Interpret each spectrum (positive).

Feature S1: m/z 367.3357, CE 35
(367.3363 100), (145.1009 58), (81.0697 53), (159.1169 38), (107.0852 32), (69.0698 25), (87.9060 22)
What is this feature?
[M+H-2H2O]+ of C27H46O2; best candidate, uncertain: 7alpha-Hydroxycholesterol, CC(C)CCCC(C)C1CCC2C3C(O)C=C4CC(O)CCC4(C)C3CCC12C. A better scan would help confirm this. Confidence 0.55. The spectrum may be mixed. RT 10.2 min.
Structure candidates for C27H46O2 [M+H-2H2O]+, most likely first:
55% 7alpha-Hydroxycholesterol, CC(C)CCCC(C)C1CCC2C3C(O)C=C4CC(O)CCC4(C)C3CCC12C
45% none of these
Fragment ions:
69.0698 C5H9+
81.0697 C6H9+
107.0852 C8H11+
145.1009 C11H13+
159.1169 C12H15+
367.3363 precursor

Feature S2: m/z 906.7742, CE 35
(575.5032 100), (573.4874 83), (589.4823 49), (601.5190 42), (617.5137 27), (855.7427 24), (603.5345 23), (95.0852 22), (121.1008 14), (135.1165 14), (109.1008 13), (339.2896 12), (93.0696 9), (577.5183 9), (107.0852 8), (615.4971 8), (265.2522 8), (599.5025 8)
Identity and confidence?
Tentative composition C55H104NO8+. RT 10.3 min.
Fragment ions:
93.0696 C7H9+
95.0852 C7H11+
107.0852 C8H11+
109.1008 C8H13+
121.1008 C9H13+
135.1165 C10H15+
265.2522 C18H33O+
339.2896 C21H39O3+
573.4874 C37H65O4+
575.5032 C37H67O4+
577.5183 C37H69O4+
589.4823 C37H65O5+
601.5190 C39H69O4+
603.5345 C39H71O4+
617.5137 C39H69O5+

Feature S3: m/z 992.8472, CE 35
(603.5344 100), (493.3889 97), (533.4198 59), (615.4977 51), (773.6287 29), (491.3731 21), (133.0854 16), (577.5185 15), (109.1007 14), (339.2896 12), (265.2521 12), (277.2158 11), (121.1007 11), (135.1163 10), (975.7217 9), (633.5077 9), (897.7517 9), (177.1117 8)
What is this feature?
Small ions: 135.1163 C10H15+, 133.0854 C6H13O3+, 121.1007 C9H13+, 109.1007 C8H13+. No confident formula. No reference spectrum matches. RT 10.3 min.

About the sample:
Organism: Homo sapiens
Acquired on: Obitrap ID-X Tribrid
Time: 2-10 days (fresh, pre-placement)
Method: reversed-phase C18, positive ESI, lipidomics
Decomposition stage: Fresh
Material: tibial bone
Clinical group: deceased body donor
Study: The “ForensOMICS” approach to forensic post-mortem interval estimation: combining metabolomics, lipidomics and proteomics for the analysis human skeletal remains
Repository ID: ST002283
